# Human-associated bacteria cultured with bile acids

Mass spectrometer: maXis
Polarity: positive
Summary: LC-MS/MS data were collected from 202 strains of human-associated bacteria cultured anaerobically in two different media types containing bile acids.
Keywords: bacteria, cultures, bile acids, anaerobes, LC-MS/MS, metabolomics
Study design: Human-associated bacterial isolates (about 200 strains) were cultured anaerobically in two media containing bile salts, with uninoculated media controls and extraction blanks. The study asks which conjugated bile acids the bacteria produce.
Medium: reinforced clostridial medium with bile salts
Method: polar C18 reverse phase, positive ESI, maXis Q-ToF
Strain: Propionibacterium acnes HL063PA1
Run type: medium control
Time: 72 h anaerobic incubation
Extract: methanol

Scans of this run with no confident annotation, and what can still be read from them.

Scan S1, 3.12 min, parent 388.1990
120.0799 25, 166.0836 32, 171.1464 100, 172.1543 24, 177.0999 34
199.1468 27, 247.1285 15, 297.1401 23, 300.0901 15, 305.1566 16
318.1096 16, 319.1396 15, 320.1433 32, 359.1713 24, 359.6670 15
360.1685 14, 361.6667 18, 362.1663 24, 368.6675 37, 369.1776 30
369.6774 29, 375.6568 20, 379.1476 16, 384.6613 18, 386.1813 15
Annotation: Precursor loses C2H4 to 360.1685. Small ions: 120.0799 C8H10N+. Formula: undetermined. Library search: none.

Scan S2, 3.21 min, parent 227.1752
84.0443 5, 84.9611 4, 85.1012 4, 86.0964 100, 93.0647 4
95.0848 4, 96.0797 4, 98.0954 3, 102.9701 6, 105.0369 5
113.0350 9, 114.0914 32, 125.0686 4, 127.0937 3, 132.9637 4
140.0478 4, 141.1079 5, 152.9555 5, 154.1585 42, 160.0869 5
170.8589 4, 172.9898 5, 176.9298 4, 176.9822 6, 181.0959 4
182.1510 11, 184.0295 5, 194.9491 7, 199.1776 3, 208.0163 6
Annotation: Ion C12H23N2O2+, likely [M+H]+ of C12H22N2O2; structure open. Class: Carboxylic acids and derivatives. This scan alone may not settle the call.
Peak formulas, by exact mass: m/z 84.0443 C4H6NO+; m/z 86.0964 C5H12N+; m/z 113.0350 C4H5N2O2+; m/z 114.0914 C6H12NO+; m/z 154.1585 C10H20N+
Ranked candidates for C12H22N2O2 [M+H]+: Cyclo(L-leucyl-leucyl), CC(C)CC1NC(=O)C(CC(C)C)NC1=O (0.46); Cyclo-(Leu-Ile), CCC(C)C1N=C(O)C(CC(C)C)N=C1O (0.04); something else (0.50)

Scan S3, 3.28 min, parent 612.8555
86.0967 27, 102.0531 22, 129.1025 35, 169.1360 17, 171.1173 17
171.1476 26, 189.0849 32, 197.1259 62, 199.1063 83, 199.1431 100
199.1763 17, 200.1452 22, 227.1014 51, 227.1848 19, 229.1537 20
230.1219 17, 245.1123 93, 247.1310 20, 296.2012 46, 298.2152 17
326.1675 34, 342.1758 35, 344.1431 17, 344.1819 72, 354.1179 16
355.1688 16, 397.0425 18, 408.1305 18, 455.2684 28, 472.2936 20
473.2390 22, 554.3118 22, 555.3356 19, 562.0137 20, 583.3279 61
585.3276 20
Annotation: Small ions: 171.1173 C13H15+, 129.1025 C6H13N2O+, 86.0967 C5H12N+. Formula: undetermined. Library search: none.

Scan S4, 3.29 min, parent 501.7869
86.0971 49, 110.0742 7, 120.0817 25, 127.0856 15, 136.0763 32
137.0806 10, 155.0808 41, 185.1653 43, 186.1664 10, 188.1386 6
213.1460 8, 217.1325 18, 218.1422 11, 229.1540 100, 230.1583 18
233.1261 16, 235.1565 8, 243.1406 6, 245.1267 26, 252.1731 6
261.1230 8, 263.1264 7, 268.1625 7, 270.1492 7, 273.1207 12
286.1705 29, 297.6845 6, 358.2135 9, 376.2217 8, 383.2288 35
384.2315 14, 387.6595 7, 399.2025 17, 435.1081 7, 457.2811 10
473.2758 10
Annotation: Small ions: 136.0763 C8H10NO+, 120.0817 C8H10N+, 86.0971 C5H12N+. Formula: undetermined. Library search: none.

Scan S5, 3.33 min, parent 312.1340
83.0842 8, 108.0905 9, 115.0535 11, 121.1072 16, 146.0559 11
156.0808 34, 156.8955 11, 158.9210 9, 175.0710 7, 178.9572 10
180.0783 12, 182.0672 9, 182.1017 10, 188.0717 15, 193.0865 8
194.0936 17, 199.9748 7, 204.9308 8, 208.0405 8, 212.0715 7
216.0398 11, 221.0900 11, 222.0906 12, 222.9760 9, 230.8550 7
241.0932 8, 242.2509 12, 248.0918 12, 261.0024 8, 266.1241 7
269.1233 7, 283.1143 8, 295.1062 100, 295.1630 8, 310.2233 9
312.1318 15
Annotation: Ion C17H18N3O3+, likely [M+H]+ of C17H17N3O3; structure open.
Peak formulas, by exact mass: m/z 115.0535 C9H7+; m/z 146.0559 C4H8N3O3+; m/z 156.0808 C11H10N+; m/z 180.0783 C10H12O3+•; m/z 193.0865 C11H13O3+; m/z 194.0936 C11H14O3+•; m/z 212.0715 C13H10NO2+; m/z 216.0398 C10H6N3O3+; m/z 222.0906 C15H12NO+; m/z 295.1062 C17H15N2O3+; m/z 312.1318 C17H18N3O3+ (precursor)

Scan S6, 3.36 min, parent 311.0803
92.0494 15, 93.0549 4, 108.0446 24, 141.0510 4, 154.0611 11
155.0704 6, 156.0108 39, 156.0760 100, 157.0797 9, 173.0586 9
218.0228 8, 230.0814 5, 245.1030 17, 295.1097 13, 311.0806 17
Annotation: [M+H]+ of C12H14N4O4S, probably Sulfadimethoxine, COc1cc(NS(=O)(=O)c2ccc(N)cc2)nc(OC)n1. Class: Benzene and substituted derivatives.
Peak formulas, by exact mass: m/z 92.0494 C6H6N+ (piece *c1ccc(N)cc1); m/z 108.0446 C6H6NO+; m/z 154.0611 C6H8N3O2+ (piece *Nc1cc(OC)nc(OC)n1); m/z 155.0704 C8H11O3+; m/z 156.0108 C6H6NO2S+ (piece *S(=O)(=O)c1ccc(N)cc1); m/z 156.0760 C6H10N3O2+ (piece *Nc1cc(OC)nc(OC)n1); m/z 218.0228 C6H8N3O4S+ (piece *S(=O)(=O)Nc1cc(OC)nc(OC)n1); m/z 245.1030 C12H13N4O2+; m/z 311.0806 C12H15N4O4S+ (precursor)
Ranked candidates for C12H14N4O4S [M+H]+: Sulfadimethoxine, COc1cc(NS(=O)(=O)c2ccc(N)cc2)nc(OC)n1 (0.77); sulphamoprine, COc1cc(OC)nc(NS(=O)(=O)c2ccc(N)cc2)n1 (0.09); Sulfadoxine, COc1ncnc(NS(=O)(=O)c2ccc(N)cc2)c1OC (0.05); something else (0.09)

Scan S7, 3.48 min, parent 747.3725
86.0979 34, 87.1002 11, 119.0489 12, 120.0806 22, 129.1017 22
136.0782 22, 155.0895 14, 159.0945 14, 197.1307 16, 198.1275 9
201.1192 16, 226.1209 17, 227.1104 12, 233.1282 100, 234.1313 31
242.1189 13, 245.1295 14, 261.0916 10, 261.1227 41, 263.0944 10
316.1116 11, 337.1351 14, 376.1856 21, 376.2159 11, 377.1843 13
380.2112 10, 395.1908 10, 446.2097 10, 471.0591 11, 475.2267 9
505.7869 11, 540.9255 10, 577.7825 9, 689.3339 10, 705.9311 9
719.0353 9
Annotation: Ion C39H51N6O9+, likely [M+H]+ of C39H50N6O9; structure open. This scan alone may not settle the call.
Peak formulas, by exact mass: m/z 119.0489 C8H7O+; m/z 120.0806 C8H10N+; m/z 129.1017 C6H13N2O+; m/z 198.1275 C14H16N+; m/z 233.1282 C13H17N2O2+; m/z 242.1189 C15H16NO2+; m/z 245.1295 C14H17N2O2+; m/z 261.1227 C14H17N2O3+; m/z 376.1856 C19H26N3O5+; m/z 376.2159 C24H28N2O2+•; m/z 380.2112 C26H26N3+; m/z 475.2267 C33H31O3+; m/z 689.3339 C38H47N3O9+•

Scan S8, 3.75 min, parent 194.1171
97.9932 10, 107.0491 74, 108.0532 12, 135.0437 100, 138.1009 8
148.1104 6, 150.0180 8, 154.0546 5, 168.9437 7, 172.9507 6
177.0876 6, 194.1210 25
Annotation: Composition C11H16NO2+; not identified further. This scan alone may not settle the call.
Peak formulas, by exact mass: m/z 107.0491 C7H7O+; m/z 135.0437 C8H7O2+

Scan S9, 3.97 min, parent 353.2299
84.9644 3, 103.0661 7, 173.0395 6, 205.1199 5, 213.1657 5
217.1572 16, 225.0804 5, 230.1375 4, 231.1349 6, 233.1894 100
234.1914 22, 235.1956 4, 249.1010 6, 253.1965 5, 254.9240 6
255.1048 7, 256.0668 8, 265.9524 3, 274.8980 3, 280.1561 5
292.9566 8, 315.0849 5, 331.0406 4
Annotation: Best ion formula, uncertain: C20H33O5+. This scan alone may not settle the call.
Peak formulas, by exact mass: m/z 233.1894 C16H25O+; m/z 253.1965 C19H25+

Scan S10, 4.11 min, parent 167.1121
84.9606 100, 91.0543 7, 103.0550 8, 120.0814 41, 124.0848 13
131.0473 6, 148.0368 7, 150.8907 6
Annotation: Formula: undetermined. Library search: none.

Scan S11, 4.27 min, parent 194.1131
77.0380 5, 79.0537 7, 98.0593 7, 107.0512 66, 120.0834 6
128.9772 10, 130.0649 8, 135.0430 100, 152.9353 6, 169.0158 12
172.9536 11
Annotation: Formula: undetermined. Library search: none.

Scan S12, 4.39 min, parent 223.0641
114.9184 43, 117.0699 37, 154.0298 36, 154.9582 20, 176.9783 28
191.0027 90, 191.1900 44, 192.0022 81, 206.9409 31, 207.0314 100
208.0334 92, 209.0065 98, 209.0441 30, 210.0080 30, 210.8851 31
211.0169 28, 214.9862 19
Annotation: Best ion formula, uncertain: C9H19S3+. This scan alone may not settle the call. Much of the strong signal is not assigned to this ion.

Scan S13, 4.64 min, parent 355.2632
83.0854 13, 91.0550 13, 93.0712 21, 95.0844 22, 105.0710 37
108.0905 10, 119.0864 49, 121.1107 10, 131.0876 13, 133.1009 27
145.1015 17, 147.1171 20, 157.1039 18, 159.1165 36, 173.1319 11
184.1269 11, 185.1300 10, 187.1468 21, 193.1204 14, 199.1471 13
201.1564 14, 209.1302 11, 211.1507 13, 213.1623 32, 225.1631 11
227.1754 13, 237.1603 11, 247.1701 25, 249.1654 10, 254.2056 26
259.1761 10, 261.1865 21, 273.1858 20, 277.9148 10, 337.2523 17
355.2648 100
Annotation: Composition C24H35O2+; not identified further.

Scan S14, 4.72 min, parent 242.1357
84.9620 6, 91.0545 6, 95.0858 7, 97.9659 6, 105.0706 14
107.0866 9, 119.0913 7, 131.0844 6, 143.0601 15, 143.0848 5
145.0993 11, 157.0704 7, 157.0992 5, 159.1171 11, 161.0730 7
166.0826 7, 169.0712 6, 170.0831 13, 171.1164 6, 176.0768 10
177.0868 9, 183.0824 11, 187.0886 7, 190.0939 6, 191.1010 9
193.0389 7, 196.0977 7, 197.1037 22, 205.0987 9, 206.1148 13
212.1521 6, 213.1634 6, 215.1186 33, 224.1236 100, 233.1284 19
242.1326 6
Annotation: Precursor loses 2 H2O to 206.1148. Formula: undetermined. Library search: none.

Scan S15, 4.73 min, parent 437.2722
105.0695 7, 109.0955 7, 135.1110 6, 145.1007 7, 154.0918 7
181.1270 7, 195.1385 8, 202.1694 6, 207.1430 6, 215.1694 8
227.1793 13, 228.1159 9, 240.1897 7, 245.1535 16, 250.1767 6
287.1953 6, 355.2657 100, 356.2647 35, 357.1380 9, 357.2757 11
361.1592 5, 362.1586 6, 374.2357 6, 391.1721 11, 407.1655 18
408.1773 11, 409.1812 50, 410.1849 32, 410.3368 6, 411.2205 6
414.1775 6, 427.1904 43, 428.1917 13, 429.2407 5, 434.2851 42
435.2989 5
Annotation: Best ion formula, uncertain: C25H41O4S+. This scan alone may not settle the call. Much of the strong signal is not assigned to this ion.

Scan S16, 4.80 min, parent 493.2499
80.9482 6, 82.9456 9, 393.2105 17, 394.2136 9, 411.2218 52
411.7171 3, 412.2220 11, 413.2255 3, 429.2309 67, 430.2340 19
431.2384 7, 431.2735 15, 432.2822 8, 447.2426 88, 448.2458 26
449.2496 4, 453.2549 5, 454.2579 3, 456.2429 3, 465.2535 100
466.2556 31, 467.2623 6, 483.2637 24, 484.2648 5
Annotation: Precursor loses CO to 465.2535, CH2O2 to 447.2426. Formula: undetermined. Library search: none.
